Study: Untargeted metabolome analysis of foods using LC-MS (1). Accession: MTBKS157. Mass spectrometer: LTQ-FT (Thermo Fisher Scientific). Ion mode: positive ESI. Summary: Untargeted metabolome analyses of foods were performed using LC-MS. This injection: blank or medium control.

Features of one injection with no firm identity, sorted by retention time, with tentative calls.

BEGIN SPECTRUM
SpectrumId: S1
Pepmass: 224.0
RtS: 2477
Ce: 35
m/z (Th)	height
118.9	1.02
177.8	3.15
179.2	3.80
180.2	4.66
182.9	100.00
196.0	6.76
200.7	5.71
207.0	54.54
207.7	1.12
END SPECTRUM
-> Reads as inorganic or metal-containing ion. This scan alone may not settle the call. Estimated probability 0.76. The spectrum may be mixed.

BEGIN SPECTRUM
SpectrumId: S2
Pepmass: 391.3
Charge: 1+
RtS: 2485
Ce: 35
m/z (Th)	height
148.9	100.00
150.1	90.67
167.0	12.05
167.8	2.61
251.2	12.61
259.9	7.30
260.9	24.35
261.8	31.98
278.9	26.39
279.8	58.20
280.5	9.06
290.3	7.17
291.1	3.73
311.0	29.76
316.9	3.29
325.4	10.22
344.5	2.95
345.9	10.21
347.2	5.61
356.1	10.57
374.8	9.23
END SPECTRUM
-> Tentative composition C24H39O4+. The call may need more than this one scan.

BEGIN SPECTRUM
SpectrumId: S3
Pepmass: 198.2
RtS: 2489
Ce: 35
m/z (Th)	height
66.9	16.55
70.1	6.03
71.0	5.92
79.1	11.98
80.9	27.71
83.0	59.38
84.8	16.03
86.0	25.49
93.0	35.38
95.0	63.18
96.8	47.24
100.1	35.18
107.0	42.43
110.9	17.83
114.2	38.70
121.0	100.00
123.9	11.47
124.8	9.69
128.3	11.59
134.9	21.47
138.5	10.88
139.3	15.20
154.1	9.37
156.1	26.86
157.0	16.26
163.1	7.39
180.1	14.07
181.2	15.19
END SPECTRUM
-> Tentative composition C12H24NO+. The call may need more than this one scan. The spectrum may be mixed.

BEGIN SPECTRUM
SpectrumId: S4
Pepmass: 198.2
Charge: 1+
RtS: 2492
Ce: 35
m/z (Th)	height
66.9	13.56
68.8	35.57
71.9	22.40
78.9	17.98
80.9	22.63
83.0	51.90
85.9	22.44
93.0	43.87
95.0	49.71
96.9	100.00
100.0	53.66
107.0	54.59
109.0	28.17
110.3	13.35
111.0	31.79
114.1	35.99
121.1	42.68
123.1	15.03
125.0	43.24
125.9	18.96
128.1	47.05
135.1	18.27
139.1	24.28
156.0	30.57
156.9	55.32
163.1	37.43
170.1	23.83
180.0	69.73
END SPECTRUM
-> Tentative composition C12H24NO+. The call may need more than this one scan. The spectrum may be mixed.

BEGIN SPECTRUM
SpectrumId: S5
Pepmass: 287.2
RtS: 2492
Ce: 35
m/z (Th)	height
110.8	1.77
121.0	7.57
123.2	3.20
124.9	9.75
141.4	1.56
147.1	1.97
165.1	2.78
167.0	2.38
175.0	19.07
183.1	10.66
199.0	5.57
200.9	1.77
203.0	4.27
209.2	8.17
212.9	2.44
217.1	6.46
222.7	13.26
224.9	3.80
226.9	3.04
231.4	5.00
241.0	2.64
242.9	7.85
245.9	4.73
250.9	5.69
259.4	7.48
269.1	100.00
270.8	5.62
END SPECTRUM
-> Tentative composition C16H31O4+. The call may need more than this one scan.

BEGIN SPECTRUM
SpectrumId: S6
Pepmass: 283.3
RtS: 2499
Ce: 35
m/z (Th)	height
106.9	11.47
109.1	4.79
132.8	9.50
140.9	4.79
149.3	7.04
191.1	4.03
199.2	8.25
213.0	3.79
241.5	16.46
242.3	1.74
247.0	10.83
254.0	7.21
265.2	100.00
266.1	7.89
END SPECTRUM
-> Tentative composition C18H35O2+. The call may need more than this one scan.

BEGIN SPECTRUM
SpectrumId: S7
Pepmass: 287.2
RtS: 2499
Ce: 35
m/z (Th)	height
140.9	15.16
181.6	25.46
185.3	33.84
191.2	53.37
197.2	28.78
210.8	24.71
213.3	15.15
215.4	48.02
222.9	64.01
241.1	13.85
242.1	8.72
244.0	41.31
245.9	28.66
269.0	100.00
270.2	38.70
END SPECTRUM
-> Tentative composition C16H31O4+. The call may need more than this one scan.

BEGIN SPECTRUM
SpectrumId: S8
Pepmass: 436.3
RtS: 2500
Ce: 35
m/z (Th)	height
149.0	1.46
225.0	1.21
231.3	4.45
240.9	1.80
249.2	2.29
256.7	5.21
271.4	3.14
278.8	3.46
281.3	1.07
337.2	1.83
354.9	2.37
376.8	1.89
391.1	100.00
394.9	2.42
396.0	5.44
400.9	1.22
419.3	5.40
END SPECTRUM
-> Tentative composition C26H46NO4+. The call may need more than this one scan.

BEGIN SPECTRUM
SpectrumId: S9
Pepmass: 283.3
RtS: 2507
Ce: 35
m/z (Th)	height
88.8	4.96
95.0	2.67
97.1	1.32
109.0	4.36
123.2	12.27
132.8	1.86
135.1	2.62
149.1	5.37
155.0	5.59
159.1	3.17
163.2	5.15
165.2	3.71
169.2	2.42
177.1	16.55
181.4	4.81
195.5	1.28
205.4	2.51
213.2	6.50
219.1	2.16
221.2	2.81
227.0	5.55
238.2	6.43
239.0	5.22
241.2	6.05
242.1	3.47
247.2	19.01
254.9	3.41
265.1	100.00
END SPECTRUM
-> Tentative composition C18H35O2+. The call may need more than this one scan.

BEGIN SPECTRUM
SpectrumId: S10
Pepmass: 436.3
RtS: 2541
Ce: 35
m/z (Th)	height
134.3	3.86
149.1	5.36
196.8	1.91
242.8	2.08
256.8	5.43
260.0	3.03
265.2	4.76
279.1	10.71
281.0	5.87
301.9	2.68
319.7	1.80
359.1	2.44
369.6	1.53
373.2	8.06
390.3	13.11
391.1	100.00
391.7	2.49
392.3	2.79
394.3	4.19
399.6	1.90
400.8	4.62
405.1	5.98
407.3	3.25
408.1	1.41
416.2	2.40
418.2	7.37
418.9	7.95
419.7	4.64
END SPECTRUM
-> Tentative composition C26H46NO4+. The call may need more than this one scan.

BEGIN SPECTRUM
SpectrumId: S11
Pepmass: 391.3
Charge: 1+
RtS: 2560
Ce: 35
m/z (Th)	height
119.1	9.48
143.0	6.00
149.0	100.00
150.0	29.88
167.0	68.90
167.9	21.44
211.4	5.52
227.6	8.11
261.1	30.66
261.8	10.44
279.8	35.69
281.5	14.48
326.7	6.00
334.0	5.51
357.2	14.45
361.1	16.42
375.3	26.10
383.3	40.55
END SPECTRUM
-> Tentative composition C24H39O4+. The call may need more than this one scan.

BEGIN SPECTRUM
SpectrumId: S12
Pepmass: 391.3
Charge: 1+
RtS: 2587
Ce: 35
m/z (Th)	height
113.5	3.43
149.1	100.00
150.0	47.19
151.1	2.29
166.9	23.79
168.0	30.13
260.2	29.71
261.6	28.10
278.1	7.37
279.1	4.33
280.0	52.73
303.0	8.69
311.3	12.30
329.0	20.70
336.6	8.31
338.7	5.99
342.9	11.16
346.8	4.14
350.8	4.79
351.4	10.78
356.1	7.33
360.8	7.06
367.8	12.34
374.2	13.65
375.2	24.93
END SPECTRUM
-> Tentative composition C24H39O4+. The call may need more than this one scan.

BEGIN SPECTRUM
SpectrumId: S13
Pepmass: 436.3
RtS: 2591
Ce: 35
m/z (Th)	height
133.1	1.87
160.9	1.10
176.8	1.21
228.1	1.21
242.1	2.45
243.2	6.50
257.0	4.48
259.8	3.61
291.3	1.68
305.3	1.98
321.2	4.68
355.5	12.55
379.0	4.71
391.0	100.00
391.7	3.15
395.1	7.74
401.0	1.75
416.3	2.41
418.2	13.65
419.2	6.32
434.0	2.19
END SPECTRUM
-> Tentative composition C26H46NO4+. The call may need more than this one scan.

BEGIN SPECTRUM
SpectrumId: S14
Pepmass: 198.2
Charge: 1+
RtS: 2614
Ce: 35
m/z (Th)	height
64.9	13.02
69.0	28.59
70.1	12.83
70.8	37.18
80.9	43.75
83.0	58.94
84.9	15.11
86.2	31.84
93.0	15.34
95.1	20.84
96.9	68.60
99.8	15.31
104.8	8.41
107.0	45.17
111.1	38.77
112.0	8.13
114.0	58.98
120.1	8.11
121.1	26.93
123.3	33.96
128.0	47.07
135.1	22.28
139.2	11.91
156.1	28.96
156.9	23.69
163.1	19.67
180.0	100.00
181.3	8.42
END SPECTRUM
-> Tentative composition C12H24NO+. The call may need more than this one scan.

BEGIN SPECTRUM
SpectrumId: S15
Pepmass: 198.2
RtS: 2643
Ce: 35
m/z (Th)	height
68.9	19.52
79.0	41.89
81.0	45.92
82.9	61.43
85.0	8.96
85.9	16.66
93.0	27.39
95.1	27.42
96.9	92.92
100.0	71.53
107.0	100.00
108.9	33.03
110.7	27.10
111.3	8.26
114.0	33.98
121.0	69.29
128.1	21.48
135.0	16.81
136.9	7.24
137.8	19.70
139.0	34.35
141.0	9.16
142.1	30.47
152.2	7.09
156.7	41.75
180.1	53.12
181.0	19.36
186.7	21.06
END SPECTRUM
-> Tentative composition C12H24NO+. The call may need more than this one scan.
